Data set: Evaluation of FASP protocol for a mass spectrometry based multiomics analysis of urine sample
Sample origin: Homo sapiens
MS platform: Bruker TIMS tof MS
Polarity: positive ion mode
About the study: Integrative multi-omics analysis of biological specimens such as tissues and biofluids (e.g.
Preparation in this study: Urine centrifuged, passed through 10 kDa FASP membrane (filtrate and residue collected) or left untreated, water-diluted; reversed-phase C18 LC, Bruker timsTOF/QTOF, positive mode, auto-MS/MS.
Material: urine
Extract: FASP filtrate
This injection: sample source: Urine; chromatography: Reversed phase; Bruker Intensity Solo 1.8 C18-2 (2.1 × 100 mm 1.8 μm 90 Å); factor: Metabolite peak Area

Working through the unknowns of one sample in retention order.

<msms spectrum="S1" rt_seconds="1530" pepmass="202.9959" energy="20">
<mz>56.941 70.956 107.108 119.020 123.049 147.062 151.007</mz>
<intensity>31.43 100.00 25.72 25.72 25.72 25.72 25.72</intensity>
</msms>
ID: Likely inorganic or metal-containing ion. A better scan would help confirm this.

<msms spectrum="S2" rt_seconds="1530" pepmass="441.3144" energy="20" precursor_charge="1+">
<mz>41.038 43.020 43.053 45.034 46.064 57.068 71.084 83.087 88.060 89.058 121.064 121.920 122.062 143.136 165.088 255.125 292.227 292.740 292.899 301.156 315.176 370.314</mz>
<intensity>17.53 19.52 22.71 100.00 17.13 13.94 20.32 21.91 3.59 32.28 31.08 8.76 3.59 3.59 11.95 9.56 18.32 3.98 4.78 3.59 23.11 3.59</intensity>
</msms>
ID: Best ion formula, uncertain: C25H45O6+. A better scan would help confirm this.
Assigned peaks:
m/z 41.038 C3H5+
m/z 43.020 C2H3O+
m/z 43.053 C3H7+
m/z 45.034 C2H5O+
m/z 57.068 C4H9+
m/z 71.084 C5H11+
m/z 83.087 C6H11+
m/z 121.064 C8H9O+
m/z 315.176 C16H27O6+
Structure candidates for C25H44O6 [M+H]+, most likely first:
CCCCCCCCCc1ccc(OCCOCCOCCOCCOCCO)cc1: 29%
CCCCCCCCCc1ccccc1OCCOCCOCCOCCOCCO: 4%
other: 67%

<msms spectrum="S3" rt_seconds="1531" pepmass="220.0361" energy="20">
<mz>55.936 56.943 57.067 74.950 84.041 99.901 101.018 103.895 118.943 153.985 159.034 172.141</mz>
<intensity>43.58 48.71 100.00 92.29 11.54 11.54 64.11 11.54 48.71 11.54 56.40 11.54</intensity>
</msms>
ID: Likely inorganic or metal-containing ion. A better scan would help confirm this.
